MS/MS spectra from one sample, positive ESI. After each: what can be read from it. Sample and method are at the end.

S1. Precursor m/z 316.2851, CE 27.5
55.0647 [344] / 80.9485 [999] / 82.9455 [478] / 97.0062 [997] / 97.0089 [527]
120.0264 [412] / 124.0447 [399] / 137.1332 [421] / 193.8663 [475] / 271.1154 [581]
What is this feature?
Tentative composition C18H38NO3+. Some main peaks are unassigned, so the spectrum may be mixed. The spectrum may be mixed. Retention 88 s.

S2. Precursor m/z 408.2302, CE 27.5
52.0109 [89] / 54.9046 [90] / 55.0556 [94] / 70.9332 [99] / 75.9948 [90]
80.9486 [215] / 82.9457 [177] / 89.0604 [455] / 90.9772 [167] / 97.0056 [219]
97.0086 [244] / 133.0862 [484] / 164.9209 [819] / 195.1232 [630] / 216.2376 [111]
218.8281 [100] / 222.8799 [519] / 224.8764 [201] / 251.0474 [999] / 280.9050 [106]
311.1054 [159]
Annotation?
Low-mass fragments fit 133.0862 C6H13O3+, 89.0604 C4H9O2+. The spectrum may be mixed. Retention 92 s.

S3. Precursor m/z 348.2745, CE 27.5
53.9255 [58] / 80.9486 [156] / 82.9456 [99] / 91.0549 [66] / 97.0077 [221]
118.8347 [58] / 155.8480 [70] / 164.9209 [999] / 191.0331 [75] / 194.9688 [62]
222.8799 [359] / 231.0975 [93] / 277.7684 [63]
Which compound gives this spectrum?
Tentative composition C18H38NO5+. Another ion of the same compound would help confirm this. Some main peaks are unassigned, so the spectrum may be mixed. The spectrum may be mixed. Retention 88 s.

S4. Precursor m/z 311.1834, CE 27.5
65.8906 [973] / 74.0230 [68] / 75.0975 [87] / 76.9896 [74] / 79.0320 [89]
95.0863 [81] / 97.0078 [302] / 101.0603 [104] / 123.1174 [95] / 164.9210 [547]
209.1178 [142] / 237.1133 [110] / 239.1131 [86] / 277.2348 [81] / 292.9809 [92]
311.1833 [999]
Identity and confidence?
Low-mass fragments fit 123.1174 C9H15+, 101.0603 C5H9O2+. Retention 93 s.

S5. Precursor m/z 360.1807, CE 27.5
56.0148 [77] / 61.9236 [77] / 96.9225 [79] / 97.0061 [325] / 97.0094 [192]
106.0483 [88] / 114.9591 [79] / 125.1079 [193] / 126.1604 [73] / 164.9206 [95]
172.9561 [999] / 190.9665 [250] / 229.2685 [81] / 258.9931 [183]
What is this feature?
Tentative composition C20H26NO5+. Another ion of the same compound would help confirm this. Some main peaks are unassigned, so the spectrum may be mixed. Retention 69 s.

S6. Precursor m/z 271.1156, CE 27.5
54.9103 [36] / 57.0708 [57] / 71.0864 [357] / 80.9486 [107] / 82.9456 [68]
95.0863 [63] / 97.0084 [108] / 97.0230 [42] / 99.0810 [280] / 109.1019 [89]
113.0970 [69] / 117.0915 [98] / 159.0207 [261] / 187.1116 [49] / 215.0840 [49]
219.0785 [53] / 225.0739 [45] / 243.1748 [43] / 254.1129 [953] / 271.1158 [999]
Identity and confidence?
Low-mass fragments fit 117.0915 C6H13O2+, 109.1019 C8H13+, 99.0810 C6H11O+. The spectrum may be mixed. Retention 94 s.

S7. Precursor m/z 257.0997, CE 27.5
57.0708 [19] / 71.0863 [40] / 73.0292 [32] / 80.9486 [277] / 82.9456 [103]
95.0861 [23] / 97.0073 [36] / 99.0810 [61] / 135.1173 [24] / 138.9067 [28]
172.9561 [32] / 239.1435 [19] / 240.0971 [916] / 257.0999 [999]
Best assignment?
Tentative composition C10H18NaO6+. The call may need more than this one scan. Retention 80 s.
Peak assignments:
71.0863 C5H11+
99.0810 C6H11O+
257.0999 C10H18NaO6+ (precursor)

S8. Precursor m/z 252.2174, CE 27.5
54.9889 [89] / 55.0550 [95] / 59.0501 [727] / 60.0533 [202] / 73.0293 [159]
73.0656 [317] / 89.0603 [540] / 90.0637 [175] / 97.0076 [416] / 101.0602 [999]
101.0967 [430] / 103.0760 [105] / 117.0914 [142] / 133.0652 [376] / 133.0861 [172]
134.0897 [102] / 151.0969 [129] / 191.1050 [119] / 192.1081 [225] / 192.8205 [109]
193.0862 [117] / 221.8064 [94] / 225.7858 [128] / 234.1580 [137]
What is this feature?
C12H30NO4+; most likely C12H26O4 as [M+NH4]+. No structure assigned. Class: Organooxygen compounds. This scan alone may not settle the call. The spectrum may be mixed. Retention 56 s.
Peak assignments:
55.0550 C4H7+
59.0501 C3H7O+
73.0293 C3H5O2+
73.0656 C4H9O+
89.0603 C4H9O2+
101.0602 C5H9O2+
101.0967 C6H13O+
103.0760 C5H11O2+
117.0914 C6H13O2+
133.0861 C6H13O3+
151.0969 C6H15O4+

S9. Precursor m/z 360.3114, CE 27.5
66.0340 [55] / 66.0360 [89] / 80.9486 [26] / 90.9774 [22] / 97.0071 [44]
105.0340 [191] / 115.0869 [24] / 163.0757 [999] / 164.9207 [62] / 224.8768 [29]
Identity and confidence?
Low-mass fragments fit 66.0340 C4H4N+. Tentative formulas, best first: C20H42NO4+ (score 0.75, explains 42%). The spectrum may be mixed. Retention 93 s.

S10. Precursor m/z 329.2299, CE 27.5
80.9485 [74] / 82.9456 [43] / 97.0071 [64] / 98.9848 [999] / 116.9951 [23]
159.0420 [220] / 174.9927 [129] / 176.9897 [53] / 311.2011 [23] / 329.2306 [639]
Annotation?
The ion is C16H34NaO5+. Another ion of the same compound would help confirm this. The spectrum may be mixed. Retention 78 s.

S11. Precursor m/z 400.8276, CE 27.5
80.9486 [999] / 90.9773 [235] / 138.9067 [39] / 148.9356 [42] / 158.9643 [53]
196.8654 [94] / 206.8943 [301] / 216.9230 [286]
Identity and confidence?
Likely inorganic or metal-containing ion. Retention 47 s.

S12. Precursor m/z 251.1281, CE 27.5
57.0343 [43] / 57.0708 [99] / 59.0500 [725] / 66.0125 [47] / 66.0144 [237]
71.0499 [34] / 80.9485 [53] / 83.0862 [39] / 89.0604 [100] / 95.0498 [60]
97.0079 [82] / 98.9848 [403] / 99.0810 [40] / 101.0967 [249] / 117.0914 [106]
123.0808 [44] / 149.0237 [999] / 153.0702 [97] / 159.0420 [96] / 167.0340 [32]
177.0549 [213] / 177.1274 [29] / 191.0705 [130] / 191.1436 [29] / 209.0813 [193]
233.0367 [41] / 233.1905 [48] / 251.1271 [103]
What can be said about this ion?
C14H19O4+; most likely C14H18O4 as [M+H]+. No structure assigned. Class: Benzene and substituted derivatives. The spectrum may be mixed. Retention 81 s.
Possible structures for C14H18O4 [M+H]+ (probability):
10% 2-O-butyl 1-O-ethyl benzene-1,2-dicarboxylate, CCCCOC(=O)c1ccccc1C(=O)OCC
90% other
Peak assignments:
57.0343 C3H5O+
57.0708 C4H9+
59.0500 C3H7O+
95.0498 C6H7O+
101.0967 C6H13O+
117.0914 C6H13O2+
123.0808 C8H11O+
149.0237 C8H5O3+
153.0702 C12H9+ loss of C2H10O4
177.0549 C10H9O3+ loss of C4H10O
191.0705 C11H11O3+ loss of C3H8O
209.0813 C11H13O4+ loss of C3H6
251.1271 C14H19O4+ (precursor)

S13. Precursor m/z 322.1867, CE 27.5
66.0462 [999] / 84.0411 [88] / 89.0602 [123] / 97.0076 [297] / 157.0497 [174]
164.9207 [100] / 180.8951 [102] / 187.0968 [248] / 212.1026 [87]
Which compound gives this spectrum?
Tentative formulas, best first: C14H28NO7+ (score 0.58, explains 56%). Assuming C14H28NO7+: fragment formulas: 187.0968 C9H15O4+, 157.0497 C7H9O4+, 89.0602 C4H9O2+. Retention 5 s.

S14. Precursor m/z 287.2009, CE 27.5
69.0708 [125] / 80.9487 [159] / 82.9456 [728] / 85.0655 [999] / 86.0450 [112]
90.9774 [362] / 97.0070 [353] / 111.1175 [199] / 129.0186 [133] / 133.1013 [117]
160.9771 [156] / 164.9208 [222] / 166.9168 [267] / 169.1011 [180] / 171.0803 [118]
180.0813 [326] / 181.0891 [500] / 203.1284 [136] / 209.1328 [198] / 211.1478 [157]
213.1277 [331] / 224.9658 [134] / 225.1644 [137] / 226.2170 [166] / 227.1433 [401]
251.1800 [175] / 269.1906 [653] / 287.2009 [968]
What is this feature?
Tentative composition C19H27O2+. The call may need more than this one scan. The spectrum may be mixed. Retention 88 s.

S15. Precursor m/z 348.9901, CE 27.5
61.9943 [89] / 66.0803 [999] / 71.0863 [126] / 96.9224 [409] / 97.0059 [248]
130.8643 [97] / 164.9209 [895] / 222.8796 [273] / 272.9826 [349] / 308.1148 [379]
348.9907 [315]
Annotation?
Likely inorganic or metal-containing ion. This scan alone may not settle the call. Retention 65 s.

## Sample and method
Organism: Homo sapiens
Instrument: Thermo Q Exactive Orbitrap
Preparation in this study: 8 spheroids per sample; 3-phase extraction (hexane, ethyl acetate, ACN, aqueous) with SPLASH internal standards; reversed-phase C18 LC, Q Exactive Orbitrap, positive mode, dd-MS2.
This injection: method: ACN phase; reversed phase C18; positive mode; treatment: adipogenic differentiation cocktail; material: Adipocyte spheroids; time: day 12; strain: TERT-hWA; extract: ACN phase
Project: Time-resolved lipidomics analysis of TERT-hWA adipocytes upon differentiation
